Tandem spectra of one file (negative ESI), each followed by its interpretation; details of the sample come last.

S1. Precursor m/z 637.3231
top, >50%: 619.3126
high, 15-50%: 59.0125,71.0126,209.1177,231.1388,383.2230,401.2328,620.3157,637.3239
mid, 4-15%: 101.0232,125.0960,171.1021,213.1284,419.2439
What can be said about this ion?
Ion formula probably C33H49O12-. CE 27.5.
Annotated peaks: m/z 171.1021 C9H15O3-; m/z 209.1177 C12H17O3-; m/z 213.1284 C15H17O-; m/z 231.1388 C15H19O2-; m/z 383.2230 C24H31O4-; m/z 401.2328 C24H33O5-; m/z 419.2439 C24H35O6-; m/z 619.3126 C33H47O11-; m/z 637.3239 precursor

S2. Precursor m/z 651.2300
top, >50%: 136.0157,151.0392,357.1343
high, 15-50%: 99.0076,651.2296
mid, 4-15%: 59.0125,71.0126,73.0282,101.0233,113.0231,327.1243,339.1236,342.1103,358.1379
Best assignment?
Tentative formulas, best first: C32H35N4O11-, score 0.14. CE 27.5.

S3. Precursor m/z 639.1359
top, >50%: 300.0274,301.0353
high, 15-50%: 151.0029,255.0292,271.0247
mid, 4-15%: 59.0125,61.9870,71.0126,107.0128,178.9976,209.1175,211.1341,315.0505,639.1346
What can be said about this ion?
[M-H]- of C31H28O15; a weak lead is Quercetin-3-O-(6"-feruloyl)-.beta.-galactopyranoside, COc1cc(C=CC(=O)OCC2OC(Oc3c(-c4ccc(O)c(O)c4)oc4cc(O)cc(O)c4c3=O)C(O)C(O)C2O)ccc1O or something close to it. Likely class: Flavonoids. CE 27.5.
Chance of each structure for C31H28O15 [M-H]-: 38% Quercetin-3-O-(6"-feruloyl)-.beta.-galactopyranoside, COc1cc(C=CC(=O)OCC2OC(Oc3c(-c4ccc(O)c(O)c4)oc4cc(O)cc(O)c4c3=O)C(O)C(O)C2O)ccc1O; 3% COc1ccc(C=CC(=O)OCC2OC(Oc3c(-c4ccc(O)c(O)c4)oc4cc(O)cc(O)c4c3=O)C(O)C(O)C2O)cc1O (in silico); 59% none of these
Annotated peaks: m/z 209.1175 C12H17O3-; m/z 300.0274 C15H8O7-•; m/z 301.0353 C15H9O7-; m/z 315.0505 C16H11O7-; m/z 639.1346 precursor

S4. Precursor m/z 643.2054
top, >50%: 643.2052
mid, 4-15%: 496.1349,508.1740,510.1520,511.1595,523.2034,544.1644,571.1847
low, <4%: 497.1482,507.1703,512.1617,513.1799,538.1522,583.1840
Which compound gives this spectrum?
Ion formula probably C33H31N4O10-. CE 27.5.
Annotated peaks: m/z 496.1349 C24H22N3O9-; m/z 507.1703 C31H25NO6-•; m/z 510.1520 C25H24N3O9-; m/z 511.1595 C25H25N3O9-•; m/z 538.1522 C31H24NO8-; m/z 571.1847 C30H27N4O8-; m/z 583.1840 C31H27N4O8-; m/z 643.2052 precursor

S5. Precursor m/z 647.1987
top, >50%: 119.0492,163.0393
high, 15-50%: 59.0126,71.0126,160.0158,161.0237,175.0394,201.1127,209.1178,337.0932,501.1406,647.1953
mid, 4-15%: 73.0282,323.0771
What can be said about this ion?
Ion C31H35O15-, likely [M-H]- of C31H36O15; structure open. CE 27.5.
Annotated peaks: m/z 161.0237 C9H5O3-; m/z 163.0393 C9H7O3-; m/z 175.0394 C10H7O3-; m/z 201.1127 C10H17O4-; m/z 209.1178 C12H17O3-; m/z 323.0771 C15H15O8-; m/z 337.0932 C16H17O8-; m/z 501.1406 C25H25O11-; m/z 647.1953 precursor

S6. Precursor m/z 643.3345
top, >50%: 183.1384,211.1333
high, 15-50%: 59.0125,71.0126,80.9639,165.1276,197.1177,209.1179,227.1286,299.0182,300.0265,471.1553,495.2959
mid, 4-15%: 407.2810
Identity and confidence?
Tentative formulas, best first: C33H47N4O9-, score 0.10. CE 27.5.

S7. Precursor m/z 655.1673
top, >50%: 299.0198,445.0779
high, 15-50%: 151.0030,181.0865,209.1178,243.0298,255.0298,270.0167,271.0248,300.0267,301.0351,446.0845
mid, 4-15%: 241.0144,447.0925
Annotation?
Ion C32H31O15-, likely [M-H]- of C32H32O15; structure open. CE 27.5.
Annotated peaks: m/z 181.0865 C10H13O3-; m/z 209.1178 C12H17O3-; m/z 243.0298 C13H7O5-; m/z 301.0351 C15H9O7-; m/z 445.0779 C21H17O11-; m/z 446.0845 C21H18O11-•; m/z 447.0925 C21H19O11-

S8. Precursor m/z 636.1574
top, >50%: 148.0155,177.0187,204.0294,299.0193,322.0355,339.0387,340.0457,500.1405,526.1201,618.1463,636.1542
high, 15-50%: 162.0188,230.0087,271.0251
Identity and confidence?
Ion formula probably C28H30NO16-. CE 27.5.
Annotated peaks: m/z 177.0187 C9H5O4-; m/z 204.0294 C10H6NO4-; m/z 339.0387 C17H9NO7-•; m/z 340.0457 C17H10NO7-; m/z 500.1405 C21H26NO13-; m/z 526.1201 C22H24NO14-; m/z 618.1463 C28H28NO15-; m/z 636.1542 precursor

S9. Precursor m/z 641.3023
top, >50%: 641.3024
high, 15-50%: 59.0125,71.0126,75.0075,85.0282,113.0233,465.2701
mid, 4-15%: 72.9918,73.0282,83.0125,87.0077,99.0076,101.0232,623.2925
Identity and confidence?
Losses from the precursor: H2O to 623.2925, C6H8O6 to 465.2701. CE 27.5.

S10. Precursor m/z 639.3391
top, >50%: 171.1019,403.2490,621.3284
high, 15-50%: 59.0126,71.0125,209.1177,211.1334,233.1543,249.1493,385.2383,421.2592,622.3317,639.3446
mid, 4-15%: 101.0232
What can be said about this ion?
Ion formula probably C33H51O12-. CE 27.5.
Annotated peaks: m/z 171.1019 C9H15O3-; m/z 209.1177 C12H17O3-; m/z 211.1334 C12H19O3-; m/z 233.1543 C15H21O2-; m/z 249.1493 C15H21O3-; m/z 385.2383 C24H33O4-; m/z 403.2490 C24H35O5-; m/z 421.2592 C24H37O6-; m/z 621.3284 C33H49O11-; m/z 639.3446 precursor

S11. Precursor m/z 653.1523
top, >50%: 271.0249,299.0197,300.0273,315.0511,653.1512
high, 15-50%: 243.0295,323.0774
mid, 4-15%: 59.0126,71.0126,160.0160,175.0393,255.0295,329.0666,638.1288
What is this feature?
[M-H]- of C32H30O15; a weak lead is isorhamnetin 3-O-(6"-O-feruloyl)-glucoside, COc1cc(C=CC(=O)OCC2OC(Oc3c(-c4ccc(O)c(OC)c4)oc4cc(O)cc(O)c4c3=O)C(O)C(O)C2O)ccc1O or something close to it. CE 27.5.
Annotated peaks: m/z 175.0393 C10H7O3-; m/z 243.0295 C13H7O5-; m/z 300.0273 C15H8O7-•; m/z 315.0511 C16H11O7-; m/z 323.0774 C15H15O8-; m/z 329.0666 C17H13O7-; m/z 653.1512 precursor

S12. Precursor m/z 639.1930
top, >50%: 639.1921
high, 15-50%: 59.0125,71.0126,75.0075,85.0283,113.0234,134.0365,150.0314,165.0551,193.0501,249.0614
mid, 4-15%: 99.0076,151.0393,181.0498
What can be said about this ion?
By mass alone: 150.0314 C6H4N3O2-. CE 27.5.

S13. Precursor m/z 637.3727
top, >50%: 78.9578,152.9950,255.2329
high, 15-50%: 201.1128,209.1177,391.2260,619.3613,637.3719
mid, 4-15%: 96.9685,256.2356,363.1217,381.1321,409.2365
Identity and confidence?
Ion formula C31H58O11P-; adduct and structure open. CE 27.5.
Annotated peaks: m/z 152.9950 C3H6O5P-; m/z 201.1128 C10H17O4-; m/z 209.1177 C12H17O3-; m/z 255.2329 C16H31O2-; m/z 363.1217 C15H24O8P-; m/z 381.1321 C15H26O9P-; m/z 391.2260 C19H36O6P-; m/z 409.2365 C19H38O7P-; m/z 619.3613 C31H56O10P-; m/z 637.3719 precursor

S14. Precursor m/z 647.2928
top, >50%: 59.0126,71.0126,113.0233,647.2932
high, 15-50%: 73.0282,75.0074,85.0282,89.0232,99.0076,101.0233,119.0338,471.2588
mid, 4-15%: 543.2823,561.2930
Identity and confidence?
Losses from the precursor: C3H2O3 to 561.2930. Tentative formulas, best first: C31H43N4O11-, score 0.24. CE 27.5.

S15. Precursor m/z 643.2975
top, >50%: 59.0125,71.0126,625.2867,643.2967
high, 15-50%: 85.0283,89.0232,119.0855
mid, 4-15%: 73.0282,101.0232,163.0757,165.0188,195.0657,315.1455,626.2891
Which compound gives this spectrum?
Losses from the precursor: H2O to 625.2867. Tentative formulas, best first: C32H43N4O10-, score 0.10. CE 27.5.

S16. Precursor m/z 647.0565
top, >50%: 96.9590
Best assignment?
Likely inorganic or metal-containing ion. CE 27.5.

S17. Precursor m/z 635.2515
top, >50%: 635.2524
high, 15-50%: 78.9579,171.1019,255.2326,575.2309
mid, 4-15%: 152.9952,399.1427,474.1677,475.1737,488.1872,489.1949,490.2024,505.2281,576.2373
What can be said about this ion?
Ion formula C36H35N4O7-; adduct and structure open. CE 27.5.
Annotated peaks: m/z 171.1019 C9H15O3-; m/z 399.1427 C20H21N3O6-•; m/z 474.1677 C26H24N3O6-; m/z 475.1737 C26H25N3O6-•; m/z 488.1872 C32H26NO4-; m/z 490.2024 C32H28NO4-; m/z 575.2309 C34H31N4O5-; m/z 576.2373 C34H32N4O5-•; m/z 635.2524 precursor

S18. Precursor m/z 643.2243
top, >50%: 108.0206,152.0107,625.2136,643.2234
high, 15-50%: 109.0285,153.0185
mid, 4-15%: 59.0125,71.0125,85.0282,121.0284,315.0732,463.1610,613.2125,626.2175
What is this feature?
Losses from the precursor: H2O to 625.2136. By mass alone: 108.0206 C4H2N3O-. Tentative formulas, best first: C29H30F3N8O6-, score 0.49; C28H34F3N4O10-, score 0.49. CE 27.5.

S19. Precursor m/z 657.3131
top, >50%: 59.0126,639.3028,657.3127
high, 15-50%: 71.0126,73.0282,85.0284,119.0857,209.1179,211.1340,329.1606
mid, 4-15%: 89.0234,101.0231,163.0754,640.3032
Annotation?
Losses from the precursor: H2O to 639.3028. Tentative formulas, best first: C33H45N4O10-, score 0.09. CE 27.5.

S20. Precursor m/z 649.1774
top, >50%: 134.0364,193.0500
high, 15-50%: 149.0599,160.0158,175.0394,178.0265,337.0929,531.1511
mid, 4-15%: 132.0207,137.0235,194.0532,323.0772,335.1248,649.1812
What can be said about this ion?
Ion C30H33O16-, likely [M-H]- of C30H34O16; structure open. CE 27.5.
Annotated peaks: m/z 175.0394 C10H7O3-; m/z 178.0265 C9H6O4-•; m/z 193.0500 C10H9O4-; m/z 323.0772 C15H15O8-; m/z 337.0929 C16H17O8-; m/z 531.1511 C26H27O12-; m/z 649.1812 precursor

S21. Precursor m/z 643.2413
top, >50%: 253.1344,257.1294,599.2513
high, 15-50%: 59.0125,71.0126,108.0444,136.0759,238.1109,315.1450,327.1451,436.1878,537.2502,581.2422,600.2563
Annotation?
Ion formula probably C34H35N4O9-. CE 27.5.
Annotated peaks: m/z 108.0444 C4H4N4-•; m/z 238.1109 C15H14N2O-•; m/z 253.1344 C16H17N2O-; m/z 257.1294 C15H17N2O2-; m/z 315.1450 C15H23O7-; m/z 327.1451 C16H23O7-; m/z 436.1878 C24H26N3O5-; m/z 537.2502 C32H33N4O4-; m/z 581.2422 C33H33N4O6-; m/z 599.2513 C33H35N4O7-

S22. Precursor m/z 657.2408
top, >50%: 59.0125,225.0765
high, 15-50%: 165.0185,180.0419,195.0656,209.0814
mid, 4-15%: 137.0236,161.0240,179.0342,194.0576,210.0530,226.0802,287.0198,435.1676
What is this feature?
[M+CH3COO]- of C28H38O14; a weak lead is COc1cc(C=CCO)cc(OC)c1OC(CO)C(O)c1cc(OC)c(OC2OC(CO)C(O)C(O)C2O)c(OC)c1 or something close to it. CE 27.5.
Chance of each structure for C28H38O14 [M+CH3COO]-: 19% COc1cc(C=CCO)cc(OC)c1OC(CO)C(O)c1cc(OC)c(OC2OC(CO)C(O)C(O)C2O)c(OC)c1; 81% none of these
Annotated peaks: m/z 137.0236 C7H5O3-; m/z 161.0240 C9H5O3-; m/z 165.0185 C8H5O4-; m/z 179.0342 C9H7O4-; m/z 180.0419 C9H8O4-•; m/z 195.0656 C10H11O4-; m/z 209.0814 C11H13O4-; m/z 225.0765 C11H13O5-; m/z 435.1676 C22H27O9-

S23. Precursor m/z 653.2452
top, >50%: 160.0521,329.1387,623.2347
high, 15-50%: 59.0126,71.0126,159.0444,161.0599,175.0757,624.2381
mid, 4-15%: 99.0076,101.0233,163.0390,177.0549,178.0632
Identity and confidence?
Losses from the precursor: CH2O to 623.2347, C12H20O10 to 329.1387. CE 27.5.

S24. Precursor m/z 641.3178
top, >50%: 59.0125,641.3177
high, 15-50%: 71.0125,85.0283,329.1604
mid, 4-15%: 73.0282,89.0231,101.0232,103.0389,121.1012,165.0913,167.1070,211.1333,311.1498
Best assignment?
Ion C32H49O13-, likely [M-H]- of C32H50O13; structure open. CE 27.5.

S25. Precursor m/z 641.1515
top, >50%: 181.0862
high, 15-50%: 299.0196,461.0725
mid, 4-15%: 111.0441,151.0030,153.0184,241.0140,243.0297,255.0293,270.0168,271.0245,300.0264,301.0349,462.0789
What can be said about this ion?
Ion C31H29O15-, likely [M-H]- of C31H30O15; structure open. CE 27.5.
Chance of each structure for C31H30O15 [M-H]-: 31% COc1cc(C2Oc3cc(-c4oc5cc(O)cc(O)c5c(=O)c4OC4OC(CO)C(O)C(O)C4O)ccc3OC2CO)ccc1O; 69% none of these
Annotated peaks: m/z 181.0862 C10H13O3-; m/z 243.0297 C13H7O5-; m/z 301.0349 C15H9O7-; m/z 461.0725 C21H17O12-

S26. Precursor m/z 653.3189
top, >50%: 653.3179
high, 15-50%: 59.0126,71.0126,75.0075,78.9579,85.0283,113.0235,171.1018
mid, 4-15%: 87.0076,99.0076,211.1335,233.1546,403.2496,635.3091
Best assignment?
Losses from the precursor: H2O to 635.3091. CE 27.5.

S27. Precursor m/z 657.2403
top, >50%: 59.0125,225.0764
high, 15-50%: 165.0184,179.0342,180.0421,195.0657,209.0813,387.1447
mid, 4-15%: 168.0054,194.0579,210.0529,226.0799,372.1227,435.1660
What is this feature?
Ion formula C30H41O16-; adduct and structure open. CE 27.5.
Annotated peaks: m/z 179.0342 C9H7O4-; m/z 180.0421 C9H8O4-•; m/z 194.0579 C10H10O4-•; m/z 195.0657 C10H11O4-; m/z 209.0813 C11H13O4-; m/z 225.0764 C11H13O5-; m/z 387.1447 C21H23O7-; m/z 435.1660 C22H27O9-

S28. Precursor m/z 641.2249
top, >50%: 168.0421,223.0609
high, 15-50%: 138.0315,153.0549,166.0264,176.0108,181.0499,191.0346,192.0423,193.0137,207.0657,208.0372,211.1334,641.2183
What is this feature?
By mass alone: 168.0421 C6H6N3O3-, 166.0264 C6H4N3O3-. CE 27.5.

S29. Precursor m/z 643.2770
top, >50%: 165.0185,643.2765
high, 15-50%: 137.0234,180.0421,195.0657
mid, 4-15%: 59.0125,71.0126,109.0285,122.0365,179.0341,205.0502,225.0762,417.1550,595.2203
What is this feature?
By mass alone: 122.0365 C5H4N3O-. Tentative formulas, best first: C35H39N4O8-, score 0.19. CE 27.5.

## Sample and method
Source given for the study: Albizia julibrissin
Mass spectrometer: Q Exactive
Dataset: Reference metabolome of Albizia julibrissin, several tissues, redundant spectra removed
